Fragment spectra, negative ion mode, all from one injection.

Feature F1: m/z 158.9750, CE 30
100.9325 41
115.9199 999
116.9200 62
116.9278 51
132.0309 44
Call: Likely inorganic or metal-containing ion. Confidence 0.80. RT 10.2 min.

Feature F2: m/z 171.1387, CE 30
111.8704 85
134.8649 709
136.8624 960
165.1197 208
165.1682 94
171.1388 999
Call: Ion formula probably C10H19O2-. A better scan would help confirm this. Some main peaks are unassigned, so the spectrum may be mixed. The spectrum may be mixed. RT 10.2 min.

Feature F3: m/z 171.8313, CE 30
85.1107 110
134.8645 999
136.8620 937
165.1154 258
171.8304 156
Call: Likely inorganic or metal-containing ion. Confidence 0.65. The spectrum may be mixed. RT 10.2 min.

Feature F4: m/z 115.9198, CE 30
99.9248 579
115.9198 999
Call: Likely inorganic or metal-containing ion. Confidence 0.80. RT 10.2 min.

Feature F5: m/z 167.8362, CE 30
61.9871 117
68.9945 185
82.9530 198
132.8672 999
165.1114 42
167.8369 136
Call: Likely inorganic or metal-containing ion. Confidence 0.80. RT 10.3 min.

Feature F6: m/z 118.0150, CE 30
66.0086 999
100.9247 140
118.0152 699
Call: Composition C3H4NO4-; not identified further. A better scan would help confirm this. RT 10.3 min.

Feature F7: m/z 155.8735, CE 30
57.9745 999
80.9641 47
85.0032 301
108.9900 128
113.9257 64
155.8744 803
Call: Likely inorganic or metal-containing ion. A better scan would help confirm this. Confidence 0.68. RT 10.3 min.

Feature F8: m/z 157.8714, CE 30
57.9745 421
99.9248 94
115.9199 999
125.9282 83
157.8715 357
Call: Likely inorganic or metal-containing ion. Confidence 0.80. RT 10.3 min.

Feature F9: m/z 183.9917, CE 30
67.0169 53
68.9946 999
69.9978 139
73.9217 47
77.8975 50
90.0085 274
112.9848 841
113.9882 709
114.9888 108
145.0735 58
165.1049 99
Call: Composition C3HF6O2-; not identified further. Likely class: Organooxygen compounds. The selected precursor is its M+1 isotope peak. Confidence 0.94. RT 10.3 min.

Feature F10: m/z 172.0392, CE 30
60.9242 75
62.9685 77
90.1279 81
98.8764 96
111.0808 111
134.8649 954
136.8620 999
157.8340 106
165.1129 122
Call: Likely inorganic or metal-containing ion. A better scan would help confirm this. Confidence 0.78. RT 10.3 min.

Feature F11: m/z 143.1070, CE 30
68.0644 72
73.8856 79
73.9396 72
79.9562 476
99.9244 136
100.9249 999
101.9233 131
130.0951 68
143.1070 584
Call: Likely inorganic or metal-containing ion. Confidence 0.80. The spectrum may be mixed. RT 10.3 min.

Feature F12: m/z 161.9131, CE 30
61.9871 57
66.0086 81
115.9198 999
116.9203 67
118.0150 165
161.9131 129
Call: Likely inorganic or metal-containing ion. Confidence 0.80. RT 10.3 min.

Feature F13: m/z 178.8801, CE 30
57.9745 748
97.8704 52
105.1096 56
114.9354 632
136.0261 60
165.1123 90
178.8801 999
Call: Likely inorganic or metal-containing ion. Confidence 0.80. RT 10.3 min.

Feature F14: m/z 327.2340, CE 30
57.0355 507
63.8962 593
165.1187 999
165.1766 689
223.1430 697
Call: Composition C22H31O2-; not identified further. A better scan would help confirm this. Some main peaks are unassigned, so the spectrum may be mixed. RT 10.3 min.

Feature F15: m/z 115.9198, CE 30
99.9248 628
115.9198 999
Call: Likely inorganic or metal-containing ion. Confidence 0.80. RT 10.4 min.

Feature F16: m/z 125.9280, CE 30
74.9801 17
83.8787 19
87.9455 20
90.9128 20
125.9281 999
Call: Likely inorganic or metal-containing ion. Confidence 0.65. RT 10.4 min.

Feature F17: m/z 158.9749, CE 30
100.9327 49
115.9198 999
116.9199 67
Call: Likely inorganic or metal-containing ion. Confidence 0.80. RT 10.4 min.

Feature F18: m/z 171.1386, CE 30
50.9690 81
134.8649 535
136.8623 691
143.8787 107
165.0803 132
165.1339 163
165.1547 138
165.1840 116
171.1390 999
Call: Ion formula probably C10H19O2-. A better scan would help confirm this. Some main peaks are unassigned, so the spectrum may be mixed. The spectrum may be mixed. RT 10.4 min.

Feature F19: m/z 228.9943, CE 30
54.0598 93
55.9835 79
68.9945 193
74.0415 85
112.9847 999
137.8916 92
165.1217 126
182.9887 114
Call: Ion formula probably C4H3F6O4-. A better scan would help confirm this. Confidence 0.82. RT 10.4 min.
Peak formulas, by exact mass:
  m/z 112.9847 C2F3O2- (loss of C2H3F3O2)
  m/z 68.9945 CF3- (loss of C3H3F3O4)

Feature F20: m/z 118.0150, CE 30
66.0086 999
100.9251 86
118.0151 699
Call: Ion formula probably C3H4NO4-. A better scan would help confirm this. RT 10.4 min.

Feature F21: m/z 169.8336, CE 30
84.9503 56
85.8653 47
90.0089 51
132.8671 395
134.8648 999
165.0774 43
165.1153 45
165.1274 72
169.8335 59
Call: Likely inorganic or metal-containing ion. Confidence 0.80. RT 10.4 min.

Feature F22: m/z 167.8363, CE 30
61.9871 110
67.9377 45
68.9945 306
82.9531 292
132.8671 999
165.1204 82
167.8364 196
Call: Likely inorganic or metal-containing ion. Confidence 0.80. RT 10.4 min.

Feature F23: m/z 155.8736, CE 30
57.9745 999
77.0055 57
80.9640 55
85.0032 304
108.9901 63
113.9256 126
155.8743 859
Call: Likely inorganic or metal-containing ion. A better scan would help confirm this. Confidence 0.68. RT 10.4 min.

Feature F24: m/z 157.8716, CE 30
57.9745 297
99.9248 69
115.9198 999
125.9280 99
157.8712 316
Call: Likely inorganic or metal-containing ion. Confidence 0.80. RT 10.4 min.

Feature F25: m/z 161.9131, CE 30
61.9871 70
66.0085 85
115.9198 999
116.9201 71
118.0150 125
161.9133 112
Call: Likely inorganic or metal-containing ion. Confidence 0.80. RT 10.4 min.

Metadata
Organism: Homo sapiens
MS platform: Thermo Q Exactive Orbitrap
Preparation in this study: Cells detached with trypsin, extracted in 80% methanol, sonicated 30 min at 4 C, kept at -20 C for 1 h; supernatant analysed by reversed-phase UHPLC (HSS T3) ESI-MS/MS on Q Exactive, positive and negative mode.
Sample metadata: method: negative mode, reversed phase; material: cultured cells; treatment: normoxia (control); strain: 5637 bladder cancer cell line; time: 24 h
Project: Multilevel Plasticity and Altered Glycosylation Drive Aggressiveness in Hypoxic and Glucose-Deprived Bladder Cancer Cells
